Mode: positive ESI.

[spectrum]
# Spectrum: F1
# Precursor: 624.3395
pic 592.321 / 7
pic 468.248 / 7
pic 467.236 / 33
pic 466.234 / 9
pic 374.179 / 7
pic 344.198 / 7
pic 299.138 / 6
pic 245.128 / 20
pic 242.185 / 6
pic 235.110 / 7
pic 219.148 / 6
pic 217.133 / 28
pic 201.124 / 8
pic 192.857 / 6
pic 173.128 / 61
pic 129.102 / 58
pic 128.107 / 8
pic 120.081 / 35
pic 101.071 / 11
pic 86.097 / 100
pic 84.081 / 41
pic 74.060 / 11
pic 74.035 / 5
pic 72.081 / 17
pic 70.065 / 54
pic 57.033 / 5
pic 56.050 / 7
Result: C33H46N5O7+; most likely C33H42N4O7 as [M+NH4]+. No structure assigned. Another ion of the same compound would help confirm this. Confidence 0.76. Elutes at 4.0 min.
Annotated peaks: 56.050 C3H6N+; 57.033 C3H5O+; 70.065 C4H8N+; 72.081 C4H10N+; 74.060 C3H8NO+; 84.081 C5H10N+; 86.097 C5H12N+; 101.071 C4H9N2O+; 120.081 C8H10N+; 128.107 C7H14NO+; 129.102 C6H13N2O+; 173.128 C8H17N2O2+; 201.124 C9H17N2O3+; 217.133 C13H17N2O+; 242.185 C12H24N3O2+; 245.128 C14H17N2O2+; 466.234 C26H32N3O5+; 467.236 C21H33N5O7+•; 468.248 C26H34N3O5+

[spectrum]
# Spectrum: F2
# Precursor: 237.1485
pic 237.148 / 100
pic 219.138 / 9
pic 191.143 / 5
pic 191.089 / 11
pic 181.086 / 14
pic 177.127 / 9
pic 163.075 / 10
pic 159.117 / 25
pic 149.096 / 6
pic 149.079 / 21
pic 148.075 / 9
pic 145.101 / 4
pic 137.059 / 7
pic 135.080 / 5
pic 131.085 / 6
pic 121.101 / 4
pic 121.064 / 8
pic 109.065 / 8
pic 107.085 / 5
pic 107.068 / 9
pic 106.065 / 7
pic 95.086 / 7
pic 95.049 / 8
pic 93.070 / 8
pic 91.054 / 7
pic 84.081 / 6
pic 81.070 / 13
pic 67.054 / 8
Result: Mass differences fit H2O to 219.138, CH2O2 to 191.143, C4H8 to 181.086, C2H4O2 to 177.127. By mass alone: 159.117 C12H15+, 149.096 C10H13O+, 145.101 C11H13+, 135.080 C9H11O+, 131.085 C10H11+, 121.101 C9H13+, 109.065 C7H9O+, 107.085 C8H11+, 95.086 C7H11+, 95.049 C6H7O+, 93.070 C7H9+, 91.054 C7H7+, 84.081 C5H10N+, 81.070 C6H9+, 67.054 C5H7+. Elutes at 3.9 min.

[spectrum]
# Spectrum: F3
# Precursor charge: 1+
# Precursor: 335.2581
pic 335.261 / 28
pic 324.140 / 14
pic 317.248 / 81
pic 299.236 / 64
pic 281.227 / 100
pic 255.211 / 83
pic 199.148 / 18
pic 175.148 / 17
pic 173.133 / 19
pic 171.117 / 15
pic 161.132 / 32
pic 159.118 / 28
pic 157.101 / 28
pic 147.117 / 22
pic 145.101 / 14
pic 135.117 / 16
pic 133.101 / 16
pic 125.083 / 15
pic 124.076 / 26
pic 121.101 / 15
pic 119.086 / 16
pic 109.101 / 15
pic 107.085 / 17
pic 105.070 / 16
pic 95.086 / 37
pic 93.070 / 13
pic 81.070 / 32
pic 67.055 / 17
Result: Tentatively 11-Keto-pregnanediol, CC(O)C1CCC2C3CCC4CC(O)CCC4(C)C3C(=O)CC12C or a related isomer (C21H34O3, [M+H]+). Class: Steroids and steroid derivatives. Confidence 0.62. Elutes at 3.9 min.
Annotated peaks: 67.055 C5H7+; 81.070 C6H9+; 93.070 C7H9+; 95.086 C7H11+; 105.070 C8H9+; 107.085 C8H11+; 109.101 C8H13+; 119.086 C9H11+; 121.101 C9H13+; 133.101 C10H13+; 135.117 C10H15+; 145.101 C11H13+; 147.117 C11H15+; 157.101 C12H13+; 159.118 C12H15+; 161.132 C12H17+; 171.117 C13H15+; 173.133 C13H17+; 175.148 C13H19+; 255.211 C19H27+; 281.227 C21H29+; 299.236 C21H31O+; 317.248 C21H33O2+; 335.261 C21H35O3+ (precursor)

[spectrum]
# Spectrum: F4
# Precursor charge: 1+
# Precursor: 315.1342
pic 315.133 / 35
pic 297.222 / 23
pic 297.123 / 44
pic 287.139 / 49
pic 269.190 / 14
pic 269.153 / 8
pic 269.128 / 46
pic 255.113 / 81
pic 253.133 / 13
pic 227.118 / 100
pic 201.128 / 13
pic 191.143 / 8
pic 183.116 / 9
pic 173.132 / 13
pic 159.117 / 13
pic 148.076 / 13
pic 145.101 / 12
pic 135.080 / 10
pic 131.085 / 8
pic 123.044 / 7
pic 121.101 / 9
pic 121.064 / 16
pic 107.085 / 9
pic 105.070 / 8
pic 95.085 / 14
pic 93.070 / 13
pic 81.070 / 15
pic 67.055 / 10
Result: Ion formula probably C17H19N2O4+. This scan alone may not settle the call. Confidence 0.73. Elutes at 3.8 min.
Annotated peaks: 67.055 C5H7+; 81.070 C6H9+; 93.070 C7H9+; 95.085 C7H11+; 105.070 C8H9+; 107.085 C8H11+; 121.064 C8H9O+; 121.101 C9H13+; 123.044 C7H7O2+; 131.085 C10H11+; 135.080 C9H11O+; 145.101 C11H13+; 148.076 C9H10NO+; 159.117 C12H15+; 173.132 C13H17+; 183.116 C14H15+; 201.128 C14H17O+; 227.118 C14H15N2O+; 253.133 C16H17N2O+; 255.113 C15H15N2O2+; 269.128 C16H17N2O2+; 287.139 C16H19N2O3+; 297.123 C17H17N2O3+; 315.133 C17H19N2O4+ (precursor)
Possible structures for C17H18N2O4 [M+H]+ (probability): C=CC1=C(C)C(=O)NC1=Cc1[nH]c(C=O)c(CCC(=O)O)c1C: 0.11; C=CC1=C(C)C(=Cc2[nH]c(C=O)c(CCC(=O)O)c2C)NC1=O: 0.06; something else: 0.83

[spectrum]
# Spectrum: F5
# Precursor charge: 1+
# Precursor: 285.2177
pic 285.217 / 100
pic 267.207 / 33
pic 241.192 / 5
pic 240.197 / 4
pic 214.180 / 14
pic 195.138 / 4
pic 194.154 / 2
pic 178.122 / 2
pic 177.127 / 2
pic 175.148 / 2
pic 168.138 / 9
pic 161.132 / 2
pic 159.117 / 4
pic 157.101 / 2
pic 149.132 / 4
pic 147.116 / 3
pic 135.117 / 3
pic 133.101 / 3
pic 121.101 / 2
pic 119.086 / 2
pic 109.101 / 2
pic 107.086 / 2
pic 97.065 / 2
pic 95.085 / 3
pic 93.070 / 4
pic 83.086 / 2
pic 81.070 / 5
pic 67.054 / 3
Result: Mass differences fit H2O to 267.207, CH3NO to 240.197. Ranked ion formulas (unconfirmed): C15H29N2O3+ (90% of fragment height). The first would be C15H28N2O3 as [M+H]+. Under C15H29N2O3+: main product ions: 267.207 C15H27N2O2+, 240.197 C14H26NO2+, 214.180 C12H24NO2+, 195.138 C12H19O2+, 194.154 C12H20NO+, 177.127 C12H17O+, 175.148 C13H19+, 168.138 C10H18NO+, 161.132 C12H17+, 159.117 C12H15+, 157.101 C12H13+, 149.132 C11H17+, 147.116 C11H15+, 135.117 C10H15+, 133.101 C10H13+, 121.101 C9H13+, 119.086 C9H11+, 109.101 C8H13+, 107.086 C8H11+, 97.065 C6H9O+, 95.085 C7H11+, 93.070 C7H9+, 83.086 C6H11+, 81.070 C6H9+, 67.054 C5H7+. Elutes at 4.0 min.

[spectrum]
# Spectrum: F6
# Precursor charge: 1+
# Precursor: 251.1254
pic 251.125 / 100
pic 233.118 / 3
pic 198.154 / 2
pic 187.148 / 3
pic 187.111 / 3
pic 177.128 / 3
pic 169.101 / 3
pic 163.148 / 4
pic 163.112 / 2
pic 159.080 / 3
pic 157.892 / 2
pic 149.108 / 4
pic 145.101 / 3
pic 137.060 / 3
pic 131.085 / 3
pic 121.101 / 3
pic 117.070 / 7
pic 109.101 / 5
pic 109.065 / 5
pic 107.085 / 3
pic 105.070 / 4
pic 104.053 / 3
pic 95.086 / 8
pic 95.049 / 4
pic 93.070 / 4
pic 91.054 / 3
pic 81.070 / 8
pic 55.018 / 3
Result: Tentatively the lipid FA 12:2;O2 (C12H20O4, [M+Na]+). Another ion of the same compound would help confirm this. Confidence 0.59. Elutes at 4.1 min.
Annotated peaks: 55.018 C3H3O+; 81.070 C6H9+; 91.054 C7H7+; 93.070 C7H9+; 95.049 C6H7O+; 95.086 C7H11+; 105.070 C8H9+; 107.085 C8H11+; 109.065 C7H9O+; 109.101 C8H13+; 117.070 C9H9+; 121.101 C9H13+; 131.085 C10H11+; 137.060 C8H9O2+; 145.101 C11H13+; 159.080 C11H11O+; 163.112 C11H15O+; 177.128 C12H17O+; 251.125 C12H20NaO4+ (precursor)

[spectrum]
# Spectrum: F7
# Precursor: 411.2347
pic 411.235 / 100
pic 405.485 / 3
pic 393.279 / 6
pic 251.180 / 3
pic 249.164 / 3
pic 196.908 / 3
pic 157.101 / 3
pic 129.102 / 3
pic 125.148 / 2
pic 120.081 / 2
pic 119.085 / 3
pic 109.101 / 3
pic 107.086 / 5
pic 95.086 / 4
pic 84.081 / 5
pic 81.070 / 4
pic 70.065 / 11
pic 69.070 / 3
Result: By mass alone: 157.101 C12H13+, 129.102 C6H13N2O+, 120.081 C8H10N+, 119.085 C9H11+, 109.101 C8H13+, 107.086 C8H11+, 95.086 C7H11+, 84.081 C5H10N+, 81.070 C6H9+, 70.065 C4H8N+, 69.070 C5H9+. Elutes at 4.0 min.

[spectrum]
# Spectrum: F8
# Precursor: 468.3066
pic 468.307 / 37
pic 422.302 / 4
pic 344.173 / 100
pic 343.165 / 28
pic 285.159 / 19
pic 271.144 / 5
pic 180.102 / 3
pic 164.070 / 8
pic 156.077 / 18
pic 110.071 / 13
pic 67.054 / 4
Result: Ion formula C24H42N3O6+; adduct and structure open. This scan alone may not settle the call. Much of the strong signal is not assigned to this ion. Elutes at 3.8 min.

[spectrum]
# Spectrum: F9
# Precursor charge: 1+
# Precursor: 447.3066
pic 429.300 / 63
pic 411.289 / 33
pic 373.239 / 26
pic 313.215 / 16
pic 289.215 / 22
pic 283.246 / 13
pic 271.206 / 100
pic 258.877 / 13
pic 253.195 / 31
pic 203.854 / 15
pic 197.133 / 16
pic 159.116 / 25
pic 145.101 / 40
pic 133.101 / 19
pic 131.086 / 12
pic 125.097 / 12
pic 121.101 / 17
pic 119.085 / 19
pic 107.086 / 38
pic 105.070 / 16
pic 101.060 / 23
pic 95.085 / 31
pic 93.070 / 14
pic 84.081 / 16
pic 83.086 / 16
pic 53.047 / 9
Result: By mass alone: 145.101 C11H13+, 133.101 C10H13+, 131.086 C10H11+, 125.097 C8H13O+, 121.101 C9H13+, 119.085 C9H11+, 107.086 C8H11+, 105.070 C8H9+, 101.060 C5H9O2+, 95.085 C7H11+, 93.070 C7H9+, 84.081 C5H10N+, 83.086 C6H11+. Elutes at 3.9 min.

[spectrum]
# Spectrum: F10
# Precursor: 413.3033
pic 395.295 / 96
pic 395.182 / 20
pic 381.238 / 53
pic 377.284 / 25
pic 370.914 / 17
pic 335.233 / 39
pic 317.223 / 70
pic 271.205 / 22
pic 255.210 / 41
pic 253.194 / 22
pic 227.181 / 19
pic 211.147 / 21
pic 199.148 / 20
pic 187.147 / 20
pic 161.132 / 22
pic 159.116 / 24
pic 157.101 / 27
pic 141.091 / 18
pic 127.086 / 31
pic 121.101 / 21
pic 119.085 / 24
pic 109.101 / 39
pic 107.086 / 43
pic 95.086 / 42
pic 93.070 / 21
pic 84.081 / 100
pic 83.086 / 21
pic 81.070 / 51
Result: By mass alone: 161.132 C12H17+, 159.116 C12H15+, 157.101 C12H13+, 141.091 C8H13O2+, 127.086 C6H11N2O+, 121.101 C9H13+, 119.085 C9H11+, 109.101 C8H13+, 107.086 C8H11+, 95.086 C7H11+, 93.070 C7H9+, 84.081 C5H10N+, 83.086 C6H11+, 81.070 C6H9+. Elutes at 4.0 min.

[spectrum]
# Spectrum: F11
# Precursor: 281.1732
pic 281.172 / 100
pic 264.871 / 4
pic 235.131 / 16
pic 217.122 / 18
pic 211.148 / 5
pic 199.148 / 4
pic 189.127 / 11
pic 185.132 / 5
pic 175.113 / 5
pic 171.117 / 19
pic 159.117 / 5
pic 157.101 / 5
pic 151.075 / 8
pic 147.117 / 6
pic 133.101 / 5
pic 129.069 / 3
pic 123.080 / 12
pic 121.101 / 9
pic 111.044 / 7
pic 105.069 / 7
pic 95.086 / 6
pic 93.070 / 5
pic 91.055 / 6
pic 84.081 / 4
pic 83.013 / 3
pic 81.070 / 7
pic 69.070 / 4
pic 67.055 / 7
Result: Mass differences fit C2H6O to 235.131. By mass alone: 159.117 C12H15+, 133.101 C10H13+, 123.080 C8H11O+, 121.101 C9H13+, 111.044 C6H7O2+, 105.069 C8H9+, 95.086 C7H11+, 93.070 C7H9+, 91.055 C7H7+, 84.081 C5H10N+, 83.013 C4H3O2+, 81.070 C6H9+, 69.070 C5H9+, 67.055 C5H7+. Ranked ion formulas (unconfirmed): C10H26N4O3P+ (88% of fragment height). Elutes at 4.1 min.

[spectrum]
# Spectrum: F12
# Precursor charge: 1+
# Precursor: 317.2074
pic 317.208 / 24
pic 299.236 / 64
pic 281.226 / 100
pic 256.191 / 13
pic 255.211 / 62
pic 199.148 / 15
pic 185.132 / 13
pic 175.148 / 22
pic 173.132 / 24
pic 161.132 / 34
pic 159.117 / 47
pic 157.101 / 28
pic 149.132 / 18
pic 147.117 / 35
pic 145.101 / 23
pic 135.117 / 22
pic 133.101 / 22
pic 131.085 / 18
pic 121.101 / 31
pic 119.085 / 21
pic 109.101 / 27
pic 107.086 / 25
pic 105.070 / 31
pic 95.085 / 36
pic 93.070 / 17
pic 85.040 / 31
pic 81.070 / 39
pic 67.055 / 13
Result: By mass alone: 161.132 C12H17+, 149.132 C11H17+, 147.117 C11H15+, 135.117 C10H15+, 133.101 C10H13+, 121.101 C9H13+, 119.085 C9H11+, 109.101 C8H13+, 107.086 C8H11+, 105.070 C8H9+, 95.085 C7H11+, 93.070 C7H9+, 85.040 C3H5N2O+, 81.070 C6H9+, 67.055 C5H7+. Elutes at 3.9 min.

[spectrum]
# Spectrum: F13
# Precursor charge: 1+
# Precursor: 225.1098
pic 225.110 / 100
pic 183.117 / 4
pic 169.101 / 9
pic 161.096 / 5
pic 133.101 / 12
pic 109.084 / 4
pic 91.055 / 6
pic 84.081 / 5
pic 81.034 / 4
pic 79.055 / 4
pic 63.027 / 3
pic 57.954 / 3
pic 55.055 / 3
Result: By mass alone: 84.081 C5H10N+, 55.055 C4H7+. Elutes at 4.1 min.

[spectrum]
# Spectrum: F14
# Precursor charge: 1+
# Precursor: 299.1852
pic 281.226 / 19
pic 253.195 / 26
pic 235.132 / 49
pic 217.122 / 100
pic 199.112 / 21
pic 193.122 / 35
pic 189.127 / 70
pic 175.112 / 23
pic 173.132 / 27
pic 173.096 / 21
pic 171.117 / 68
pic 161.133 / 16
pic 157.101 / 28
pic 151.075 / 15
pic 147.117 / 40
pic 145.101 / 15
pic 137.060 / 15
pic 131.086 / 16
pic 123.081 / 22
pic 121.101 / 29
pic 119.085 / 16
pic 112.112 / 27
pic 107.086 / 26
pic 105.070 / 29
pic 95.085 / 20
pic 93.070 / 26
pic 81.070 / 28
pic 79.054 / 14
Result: C16H27O5+; most likely C16H26O5 as [M+H]+. No structure assigned. Confidence 0.85. Elutes at 4.0 min.
Annotated peaks: 79.054 C6H7+; 81.070 C6H9+; 93.070 C7H9+; 95.085 C7H11+; 105.070 C8H9+; 107.086 C8H11+; 119.085 C9H11+; 121.101 C9H13+; 123.081 C8H11O+; 131.086 C10H11+; 137.060 C8H9O2+; 145.101 C11H13+; 147.117 C11H15+; 151.075 C9H11O2+; 157.101 C12H13+; 161.133 C12H17+; 171.117 C13H15+; 173.132 C13H17+; 189.127 C13H17O+; 193.122 C12H17O2+; 199.112 C14H15O+; 217.122 C14H17O2+

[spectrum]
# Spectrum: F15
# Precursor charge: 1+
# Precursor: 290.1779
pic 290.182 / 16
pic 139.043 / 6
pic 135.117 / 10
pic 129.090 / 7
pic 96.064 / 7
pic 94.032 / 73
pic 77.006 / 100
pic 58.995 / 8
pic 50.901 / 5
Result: Ranked ion formulas (unconfirmed): C14H28NO3S+ (78% of fragment height). The first would be C14H27NO3S as [M+H]+. Under C14H28NO3S+: fragments: 139.043 C4H11O3S+, 135.117 C10H15+, 94.032 C2H8NOS+, 77.006 C2H5OS+, 58.995 C2H3S+. Elutes at 3.9 min.

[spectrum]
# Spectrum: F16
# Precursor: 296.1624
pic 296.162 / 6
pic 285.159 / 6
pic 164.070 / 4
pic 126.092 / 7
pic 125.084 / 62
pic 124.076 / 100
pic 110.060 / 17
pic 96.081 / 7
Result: By mass alone: 124.076 C7H10NO+, 110.060 C6H8NO+, 96.081 C6H10N+. Ranked ion formulas (unconfirmed): C12H27NO5P+ (74% of fragment height). Elutes at 3.9 min.

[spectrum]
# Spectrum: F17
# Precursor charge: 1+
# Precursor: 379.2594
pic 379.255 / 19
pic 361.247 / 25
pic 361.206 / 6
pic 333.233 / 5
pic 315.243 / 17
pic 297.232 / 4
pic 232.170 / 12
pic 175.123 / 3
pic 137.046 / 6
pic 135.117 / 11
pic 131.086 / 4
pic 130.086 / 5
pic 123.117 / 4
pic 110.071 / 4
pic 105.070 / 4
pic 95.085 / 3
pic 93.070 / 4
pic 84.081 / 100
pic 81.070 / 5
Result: Mass differences fit CH2O2 + H2O to 315.243. Ranked ion formulas (unconfirmed): C21H35N2O4+ (65% of fragment height). The first would be C21H34N2O4 as [M+H]+. Under C21H35N2O4+: fragments: 315.243 C20H31N2O+, 232.170 C15H22NO+, 135.117 C10H15+, 130.086 C6H12NO2+, 84.081 C5H10N+, 81.070 C6H9+. Elutes at 4.0 min.

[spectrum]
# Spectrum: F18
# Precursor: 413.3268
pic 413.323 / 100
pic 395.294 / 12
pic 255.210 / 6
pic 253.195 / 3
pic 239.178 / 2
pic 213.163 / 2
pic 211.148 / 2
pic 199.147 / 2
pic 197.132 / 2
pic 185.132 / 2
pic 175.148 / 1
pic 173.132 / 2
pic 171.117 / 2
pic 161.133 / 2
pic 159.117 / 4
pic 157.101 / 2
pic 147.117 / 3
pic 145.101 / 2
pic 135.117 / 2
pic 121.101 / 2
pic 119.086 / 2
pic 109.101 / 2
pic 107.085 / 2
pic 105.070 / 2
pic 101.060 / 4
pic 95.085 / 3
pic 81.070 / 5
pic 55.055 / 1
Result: By mass alone: 173.132 C13H17+, 171.117 C13H15+, 161.133 C12H17+, 159.117 C12H15+, 157.101 C12H13+, 147.117 C11H15+, 145.101 C11H13+, 135.117 C10H15+, 121.101 C9H13+, 119.086 C9H11+, 109.101 C8H13+, 107.085 C8H11+, 105.070 C8H9+, 101.060 C5H9O2+, 95.085 C7H11+, 81.070 C6H9+, 55.055 C4H7+. Ranked ion formulas (unconfirmed): C25H41N4O+ (90% of fragment height). Elutes at 4.0 min.

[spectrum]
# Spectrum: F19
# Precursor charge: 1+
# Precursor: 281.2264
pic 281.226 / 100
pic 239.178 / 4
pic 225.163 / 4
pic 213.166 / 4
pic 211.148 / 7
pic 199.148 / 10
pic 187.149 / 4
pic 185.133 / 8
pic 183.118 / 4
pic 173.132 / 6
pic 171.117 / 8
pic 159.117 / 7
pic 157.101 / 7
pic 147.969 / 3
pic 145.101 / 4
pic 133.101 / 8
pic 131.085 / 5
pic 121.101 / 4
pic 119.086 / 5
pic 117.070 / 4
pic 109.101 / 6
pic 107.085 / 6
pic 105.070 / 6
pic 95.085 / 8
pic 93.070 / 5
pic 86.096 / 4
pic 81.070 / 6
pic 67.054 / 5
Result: Mass differences fit C4H8 to 225.163. By mass alone: 171.117 C13H15+, 159.117 C12H15+, 157.101 C12H13+, 145.101 C11H13+, 133.101 C10H13+, 131.085 C10H11+, 121.101 C9H13+, 119.086 C9H11+, 117.070 C9H9+, 109.101 C8H13+, 107.085 C8H11+, 105.070 C8H9+, 95.085 C7H11+, 93.070 C7H9+, 81.070 C6H9+, 67.054 C5H7+. Elutes at 3.9 min.

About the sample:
Source given for the study: environmental samples
MS platform: Q Exactive
This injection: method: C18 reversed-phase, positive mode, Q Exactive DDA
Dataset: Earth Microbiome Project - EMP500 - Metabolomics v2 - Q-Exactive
